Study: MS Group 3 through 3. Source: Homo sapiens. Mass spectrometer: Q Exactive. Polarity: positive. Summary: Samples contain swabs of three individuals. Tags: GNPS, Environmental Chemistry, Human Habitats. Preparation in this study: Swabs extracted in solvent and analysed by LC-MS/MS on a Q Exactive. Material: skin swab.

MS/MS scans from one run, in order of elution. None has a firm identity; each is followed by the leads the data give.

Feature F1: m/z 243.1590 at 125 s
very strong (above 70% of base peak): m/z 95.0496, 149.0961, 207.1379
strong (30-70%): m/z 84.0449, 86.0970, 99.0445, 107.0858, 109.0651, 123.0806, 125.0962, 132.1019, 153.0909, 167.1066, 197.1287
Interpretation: Precursor loses 2 H2O to 207.1379. Low-mass fragments fit 109.0651 C7H9O+, 107.0858 C8H11+, 99.0445 C5H7O2+, 95.0496 C6H7O+, 86.0970 C5H12N+. Possible markers: 86.0970 (leucine or isoleucine immonium).

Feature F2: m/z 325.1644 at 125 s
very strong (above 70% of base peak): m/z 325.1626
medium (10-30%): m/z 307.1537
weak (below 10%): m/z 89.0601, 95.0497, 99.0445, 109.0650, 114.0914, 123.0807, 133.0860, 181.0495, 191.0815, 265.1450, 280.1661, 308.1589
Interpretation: Precursor loses H2O to 307.1537. Low-mass fragments fit 133.0860 C6H13O3+, 114.0914 C6H12NO+, 109.0650 C7H9O+, 99.0445 C5H7O2+, 95.0497 C6H7O+, 89.0601 C4H9O2+. Possible markers: 133.0860 (polyethylene glycol unit), 89.0601 (polyethylene glycol unit).

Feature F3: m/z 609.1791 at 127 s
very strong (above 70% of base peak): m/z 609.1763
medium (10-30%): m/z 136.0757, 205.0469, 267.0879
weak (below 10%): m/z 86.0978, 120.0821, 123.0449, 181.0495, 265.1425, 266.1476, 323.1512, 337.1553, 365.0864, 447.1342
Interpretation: Low-mass fragments fit 136.0757 C8H10NO+, 123.0449 C7H7O2+. Possible markers: 136.0757 (tyrosine immonium).

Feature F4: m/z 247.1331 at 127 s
very strong (above 70% of base peak): m/z 85.0402
strong (30-70%): m/z 95.0496 [C6H7O+], 123.0806, 131.0856 [C10H11+], 159.0804 [C11H11O+], 199.1117 [C14H15O+], 247.1323 [C15H19O3+ (precursor)]
medium (10-30%): m/z 99.0556, 105.0703 [C8H9+], 119.0857 [C9H11+], 145.1011 [C11H13+], 187.0753 [C12H11O2+], 189.0909 [C12H13O2+], 211.1123 [C15H15O+]
Interpretation: The ion is C15H19O3+. (p = 1.00)

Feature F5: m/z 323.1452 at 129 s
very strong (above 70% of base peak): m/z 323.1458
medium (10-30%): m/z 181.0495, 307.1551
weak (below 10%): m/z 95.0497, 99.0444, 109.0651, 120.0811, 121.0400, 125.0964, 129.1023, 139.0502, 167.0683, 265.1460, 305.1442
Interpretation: Low-mass fragments fit 129.1023 C6H13N2O+, 120.0811 C8H10N+, 109.0651 C7H9O+, 99.0444 C5H7O2+, 95.0497 C6H7O+. Possible markers: 120.0811 (phenylalanine immonium).

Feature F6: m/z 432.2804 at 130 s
very strong (above 70% of base peak): m/z 89.0602 [C4H9O2+ from *CCOCCO], 133.0860 [C6H13O3+ from *CCOCCOCCO]
medium (10-30%): m/z 177.1121 [C8H17O4+ from *CCOCCOCCOCCO], 415.2534 [C18H39O10+]
weak (below 10%): m/z 87.0446 [C4H7O2+], 90.0635, 134.0893, 416.2570
Interpretation: [M+NH4]+ of C18H38O10, probably Nonaethylene glycol, OCCOCCOCCOCCOCCOCCOCCOCCOCCO. Likely class: Organooxygen compounds. (p = 0.88).
Ranked candidates for C18H38O10 [M+NH4]+: 0.88 Nonaethylene glycol, OCCOCCOCCOCCOCCOCCOCCOCCOCCO | 0.12 something else

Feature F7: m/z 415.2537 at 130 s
very strong (above 70% of base peak): m/z 89.0603 [C4H9O2+ from *CCOCCO]
strong (30-70%): m/z 133.0861 [C6H13O3+ from *CCOCCOCCO], 216.1230
medium (10-30%): m/z 123.1170 [C9H15+], 177.1122 [C8H17O4+ from *CCOCCOCCOCCO]
weak (below 10%): m/z 87.0446 [C4H7O2+], 90.0635, 134.0894, 159.0652 [C7H11O4+]
Interpretation: [M+H]+ of C18H38O10, probably Nonaethylene glycol, OCCOCCOCCOCCOCCOCCOCCOCCOCCO. (p = 0.71).
Ranked candidates for C18H38O10 [M+H]+: 0.71 Nonaethylene glycol, OCCOCCOCCOCCOCCOCCOCCOCCOCCO | 0.29 something else

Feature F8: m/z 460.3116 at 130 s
very strong (above 70% of base peak): m/z 89.0602 [C4H9O2+], 133.0860 [C6H13O3+]
strong (30-70%): m/z 177.1121 [C8H17O4+], 415.2536 [C18H39O10+]
medium (10-30%): m/z 265.1430, 416.2571, 460.3120 [C20H46NO10+ (precursor)]
weak (below 10%): m/z 87.0446 [C4H7O2+], 90.0634, 134.0894, 221.1382 [C10H21O5+], 371.2272 [C16H35O9+]
Interpretation: Tentatively PEG-10EO, CCOCCOCCOCCOCCOCCOCCOCCOCCOCCO (C20H42O10, [M+NH4]+). Likely class: Organooxygen compounds. (p = 0.54).
Ranked candidates for C20H42O10 [M+NH4]+: 0.54 PEG-10EO, CCOCCOCCOCCOCCOCCOCCOCCOCCOCCO | 0.46 something else

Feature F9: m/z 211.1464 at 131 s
very strong (above 70% of base peak): m/z 211.1444 [C11H19N2O2+ (precursor)]
medium (10-30%): m/z 94.0656 [C6H8N+], 99.0445 [C5H7O2+], 119.0606, 153.0909 [C9H13O2+]
weak (below 10%): m/z 86.0970 [C5H12N+], 93.0704 [C7H9+], 109.0651 [C7H9O+], 114.0916 [C6H12NO+], 133.1013 [C10H13+], 135.0804 [C9H11O+], 183.1493 [C10H19N2O+], 193.1220, 195.0905
Interpretation: Tentative composition C11H19N2O2+. (p = 0.80)

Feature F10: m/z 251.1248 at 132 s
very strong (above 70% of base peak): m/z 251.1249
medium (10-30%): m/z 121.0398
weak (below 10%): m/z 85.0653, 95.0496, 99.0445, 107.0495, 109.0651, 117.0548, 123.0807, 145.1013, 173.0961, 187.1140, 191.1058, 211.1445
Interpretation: Low-mass fragments fit 117.0548 C5H9O3+, 109.0651 C7H9O+, 99.0445 C5H7O2+, 95.0496 C6H7O+, 85.0653 C5H9O+.

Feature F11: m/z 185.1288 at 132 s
very strong (above 70% of base peak): m/z 185.1286 [C9H17N2O2+ (precursor)]
strong (30-70%): m/z 142.1226 [C8H16NO+]
medium (10-30%): m/z 81.0705 [C6H9+], 121.1013, 123.1170, 139.1117
weak (below 10%): m/z 79.0548 [C6H7+], 82.0657 [C5H8N+], 95.0860 [C7H11+], 107.0858 [C8H11+], 125.0598 [C7H9O2+], 125.0962, 140.1065 [C8H14NO+], 167.1065
Interpretation: Tentative composition C9H17N2O2+. Another ion of the same compound would help confirm this. (p = 0.89)

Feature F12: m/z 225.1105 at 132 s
very strong (above 70% of base peak): m/z 225.1097 [C10H18NaO4+ (precursor)]
strong (30-70%): m/z 99.0444 [C5H7O2+], 123.0806
medium (10-30%): m/z 93.0703 [C7H9+], 107.0858 [C8H11+], 119.0857 [C9H11+], 121.1013 [C9H13+], 125.0962, 127.0754 [C7H11O2+], 133.1012 [C10H13+], 149.0960 [C10H13O+], 151.1117 [C10H15O+], 207.1376, 209.1532
Interpretation: Tentative composition C10H18NaO4+. The call may need more than this one scan. (p = 0.66)

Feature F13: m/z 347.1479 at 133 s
very strong (above 70% of base peak): m/z 211.0752 [C14H11O2+]
medium (10-30%): m/z 107.0495 [C7H7O+], 149.0961 [C10H13O+], 212.0786, 225.0908 [C15H13O2+], 251.1063 [C17H15O2+], 253.0857 [C16H13O3+], 275.1060 [C19H15O2+]
weak (below 10%): m/z 85.0289 [C4H5O2+], 137.0599 [C8H9O2+], 257.0956 [C19H13O+], 269.1169 [C17H17O3+], 293.1170 [C19H17O3+], 311.1269 [C19H19O4+]
Interpretation: Tentatively Oc1ccc2cc1-c1cc(ccc1O)CC(O)C(O)CC(O)C(O)C2 or a related isomer (C19H22O6, [M+H]+). (p = 0.51).
Ranked candidates for C19H22O6 [M+H]+: 0.35 Oc1ccc2cc1-c1cc(ccc1O)CC(O)C(O)CC(O)C(O)C2 | 0.10 Oc1ccc2cc1-c1cc(ccc1O)CC(O)C(O)C(O)CC(O)C2 | 0.55 something else

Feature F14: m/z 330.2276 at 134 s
very strong (above 70% of base peak): m/z 102.0917 [C5H12NO+]
strong (30-70%): m/z 330.2272 [C17H32NO5+ (precursor)]
medium (10-30%): m/z 123.1170 [C9H15+]
weak (below 10%): m/z 81.0705 [C6H9+], 103.0950, 128.1071 [C7H14NO+], 129.0547 [C6H9O3+], 173.1284, 200.1028
Interpretation: Ion C17H32NO5+, likely [M+H]+ of C17H31NO5; structure open. Likely class: Fatty Acyls. (p = 0.90).
Ranked candidates for C17H31NO5 [M+H]+: 0.20 CCOC(=O)CCC(=O)OC1CC(C)(C)N(CCO)C(C)(C)C1 (in silico) | 0.03 CCOC(=O)CCC(=O)OC(C)N1C(C)(C)CC(O)CC1(C)C | 0.77 something else

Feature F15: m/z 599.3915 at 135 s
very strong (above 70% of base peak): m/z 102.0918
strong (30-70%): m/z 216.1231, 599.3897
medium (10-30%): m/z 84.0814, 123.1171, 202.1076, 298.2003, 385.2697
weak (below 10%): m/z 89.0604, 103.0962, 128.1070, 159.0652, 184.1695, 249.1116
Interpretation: Candidate ion formulas, none certain: C31H55N2O9+, score 0.08. Low-mass fragments fit 128.1070 C7H14NO+, 123.1171 C9H15+, 102.0918 C5H12NO+, 89.0604 C4H9O2+, 84.0814 C5H10N+. Possible markers: 84.0814 (lysine or pipecolate immonium).

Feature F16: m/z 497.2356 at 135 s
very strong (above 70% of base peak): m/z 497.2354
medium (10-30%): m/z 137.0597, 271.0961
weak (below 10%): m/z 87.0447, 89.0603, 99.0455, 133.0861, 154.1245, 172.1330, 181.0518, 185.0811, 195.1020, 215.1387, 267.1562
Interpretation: Low-mass fragments fit 133.0861 C6H13O3+, 89.0603 C4H9O2+, 87.0447 C4H7O2+. Possible markers: 89.0603 (polyethylene glycol unit).

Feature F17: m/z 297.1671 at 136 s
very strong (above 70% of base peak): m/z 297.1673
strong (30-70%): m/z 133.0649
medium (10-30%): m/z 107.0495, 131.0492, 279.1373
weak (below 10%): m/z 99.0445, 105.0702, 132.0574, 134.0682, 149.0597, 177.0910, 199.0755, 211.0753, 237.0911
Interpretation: Low-mass fragments fit 105.0702 C8H9+, 99.0445 C5H7O2+.

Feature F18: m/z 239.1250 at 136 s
very strong (above 70% of base peak): m/z 111.0808 [C7H11O+], 239.1252 [C11H20NaO4+ (precursor)]
strong (30-70%): m/z 99.0445 [C5H7O2+]
medium (10-30%): m/z 93.0704 [C7H9+], 95.0497 [C6H7O+], 95.0860 [C7H11+], 109.0652 [C7H9O+], 123.0806, 125.0963, 137.0960 [C9H13O+], 153.0911 [C9H13O2+], 161.0961 [C11H13O+], 179.1063 [C11H15O2+], 223.1326
Interpretation: Tentative composition C11H20NaO4+. Another ion of the same compound would help confirm this. (p = 0.82)

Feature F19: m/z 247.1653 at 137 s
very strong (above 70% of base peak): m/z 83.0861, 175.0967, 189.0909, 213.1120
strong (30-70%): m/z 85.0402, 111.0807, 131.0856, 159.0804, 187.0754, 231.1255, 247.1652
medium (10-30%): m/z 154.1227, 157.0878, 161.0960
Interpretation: Candidate ion formulas, none certain: C11H23N2O4+, score 0.14. Low-mass fragments fit 111.0807 C7H11O+, 85.0402 C3H5N2O+, 83.0861 C6H11+.

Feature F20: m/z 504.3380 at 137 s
very strong (above 70% of base peak): m/z 89.0603 [C4H9O2+], 133.0860 [C6H13O3+]
strong (30-70%): m/z 177.1121 [C8H17O4+]
medium (10-30%): m/z 459.2797 [C20H43O11+], 504.3377 [C22H50NO11+ (precursor)]
weak (below 10%): m/z 87.0446 [C4H7O2+], 90.0634, 134.0893, 221.1385 [C10H21O5+], 283.1751 [C12H27O7+], 460.2834
Interpretation: Tentatively CCOCCOCCOCCOCCOCCOCCOCCOCCOCCOCCO (C22H46O11, [M+NH4]+). Likely class: Organooxygen compounds. (p = 0.63).
Ranked candidates for C22H46O11 [M+NH4]+: 0.63 CCOCCOCCOCCOCCOCCOCCOCCOCCOCCOCCO | 0.03 OCCOCCOCCOCCOCCCCOCCOCCOCCOCCOCCO | 0.34 something else

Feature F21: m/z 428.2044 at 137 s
very strong (above 70% of base peak): m/z 104.1074 [C5H14NO+], 184.0733 [C5H15NO4P+]
medium (10-30%): m/z 86.0970 [C5H12N+], 428.2036 [C17H35NO9P+ (precursor)]
weak (below 10%): m/z 105.1106, 125.0000 [C2H6O4P+], 185.0768, 410.1933 [C17H33NO8P+]
Interpretation: Likely the lipid LPC 9:1;O2 (C17H34NO9P, [M+H]+). (p = 0.77)

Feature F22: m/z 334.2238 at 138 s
very strong (above 70% of base peak): m/z 215.1278 [C11H19O4+]
medium (10-30%): m/z 216.1311, 334.2229 [C16H32NO6+ (precursor)]
weak (below 10%): m/z 86.0970 [C5H12N+], 97.1017 [C7H13+], 125.0963
Interpretation: Tentative composition C16H32NO6+. A better scan would help confirm this. (p = 0.74)

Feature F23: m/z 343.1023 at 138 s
very strong (above 70% of base peak): m/z 181.0495 [C9H9O4+]
medium (10-30%): m/z 182.0529
weak (below 10%): m/z 81.0341 [C5H5O+], 86.0970, 140.0467, 155.0703 [C8H11O3+], 325.0919 [C15H17O8+]
Interpretation: Tentatively COc1cc(C(=O)OCC2OC(O)C(O)C(O)C2O)cc(OC)c1O or a related isomer (C15H20O10, [M+H-H2O]+). Likely class: Tannins. (p = 0.57).
Ranked candidates for C15H20O10 [M+H-H2O]+: 0.57 COc1cc(C(=O)OCC2OC(O)C(O)C(O)C2O)cc(OC)c1O | 0.05 Benzoic acid + 1O, 2MeO, O-Hex, COc1cc(C(=O)OC2OC(CO)C(O)C(O)C2O)cc(OC)c1O | 0.38 something else

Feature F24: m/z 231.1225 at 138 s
very strong (above 70% of base peak): m/z 83.0861 [C6H11+], 175.0965 [C8H15O4+], 184.1696
strong (30-70%): m/z 111.0807 [C7H11O+], 157.0859 [C8H13O3+], 213.1119 [C11H17O4+], 231.1223 [C11H19O5+ (precursor)]
medium (10-30%): m/z 129.0911 [C7H13O2+], 139.0753 [C8H11O2+], 185.1730
weak (below 10%): m/z 93.0704 [C7H9+], 95.0860 [C7H11+], 176.0999, 214.1154
Interpretation: Ion C11H19O5+, likely [M+H]+ of C11H18O5; structure open. (p = 0.81).
Ranked candidates for C11H18O5 [M+H]+: 0.23 8-(oxiran-2-ylmethoxy)-8-oxooctanoic acid, O=C(O)CCCCCCC(=O)OCC1CO1 | 0.77 something else

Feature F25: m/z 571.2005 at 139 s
very strong (above 70% of base peak): m/z 181.0495 [C9H9O4+]
medium (10-30%): m/z 182.0529, 219.1014 [C13H15O3+]
weak (below 10%): m/z 167.0701 [C9H11O3+]
Interpretation: Ion C26H35O14+, likely [M+H]+ of C26H34O14; structure open. (p = 0.88)

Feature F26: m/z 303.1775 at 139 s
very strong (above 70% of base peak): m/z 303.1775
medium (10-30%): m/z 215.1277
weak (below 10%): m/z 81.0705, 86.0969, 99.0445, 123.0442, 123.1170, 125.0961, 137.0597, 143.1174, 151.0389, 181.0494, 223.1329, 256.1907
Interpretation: Low-mass fragments fit 123.1170 C9H15+, 99.0445 C5H7O2+, 86.0969 C5H12N+, 81.0705 C6H9+.

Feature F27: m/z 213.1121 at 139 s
very strong (above 70% of base peak): m/z 154.1226, 213.1121 [C11H17O4+ (precursor)]
strong (30-70%): m/z 83.0861 [C6H11+], 167.0702 [C9H11O3+]
medium (10-30%): m/z 93.0704 [C7H9+], 95.0860 [C7H11+], 107.0495 [C7H7O+], 109.1015 [C8H13+], 111.0808 [C7H11O+], 137.0961 [C9H13O+], 155.1066 [C9H15O2+], 157.0860 [C8H13O3+], 172.1331, 175.0966 [C8H15O4+]
Interpretation: The ion is C11H17O4+. (p = 0.98).
Ranked candidates for C11H16O4 [M+H]+: 0.20 8-oxo-8-prop-2-ynoxyoctanoic acid, C#CCOC(=O)CCCCCCC(=O)O | 0.80 something else

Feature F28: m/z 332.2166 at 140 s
very strong (above 70% of base peak): m/z 173.1285 [C8H17N2O2+]
strong (30-70%): m/z 86.0970 [C5H12N+], 215.1277 [C11H19O4+]
medium (10-30%): m/z 174.1321, 201.1233 [C9H17N2O3+]
weak (below 10%): m/z 87.0558 [C3H7N2O+], 132.1020 [C6H14NO2+], 137.0598 [C8H9O2+], 163.0753 [C10H11O2+], 167.0704 [C9H11O3+]
Interpretation: Ion C15H30N3O5+, likely [M+H]+ of C15H29N3O5; structure open. (p = 0.81)

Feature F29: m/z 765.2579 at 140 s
very strong (above 70% of base peak): m/z 765.2568 [C34H46NaO18+ (precursor)]
medium (10-30%): m/z 603.2043 [C28H36NaO13+]
weak (below 10%): m/z 86.0977, 181.0515, 185.0419 [C6H10NaO5+], 249.1117 [C14H17O4+], 250.1188, 440.1440 [C22H25NaO8+•], 441.1505 [C22H26NaO8+], 449.1507 [C15H29O15+], 601.1940 [C21H38NaO18+], 602.1954 [C28H35NaO13+•], 604.2069, 605.2124
Interpretation: Likely Eleutheroside E, COc1cc(C2OCC3C(c4cc(OC)c(OC5OC(CO)C(O)C(O)C5O)c(OC)c4)OCC23)cc(OC)c1OC1OC(CO)C(O)C(O)C1O or a close isomer (C34H46O18, [M+Na]+). Likely class: Lignan glycosides. (p = 0.85).
Ranked candidates for C34H46O18 [M+Na]+: 0.85 Eleutheroside E, COc1cc(C2OCC3C(c4cc(OC)c(OC5OC(CO)C(O)C(O)C5O)c(OC)c4)OCC23)cc(OC)c1OC1OC(CO)C(O)C(O)C1O | 0.15 something else
